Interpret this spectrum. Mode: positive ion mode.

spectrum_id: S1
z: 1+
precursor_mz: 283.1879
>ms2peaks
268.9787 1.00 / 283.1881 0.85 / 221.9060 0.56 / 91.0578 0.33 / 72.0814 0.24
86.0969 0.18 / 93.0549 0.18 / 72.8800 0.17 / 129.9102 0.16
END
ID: Low-mass fragments fit 93.0549 C3H9O3+, 86.0969 C5H12N+, 72.0814 C4H10N+. Possible markers: 86.0969 (leucine or isoleucine immonium). Formula: undetermined. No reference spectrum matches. RT 4.0 min.

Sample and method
The study covers: Botrytis cinerea, Bacillus subtilis
MS platform: Q Exactive HF
Method: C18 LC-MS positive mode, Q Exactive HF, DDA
Study: Botrytis-Bacillus - Interaction
Keywords: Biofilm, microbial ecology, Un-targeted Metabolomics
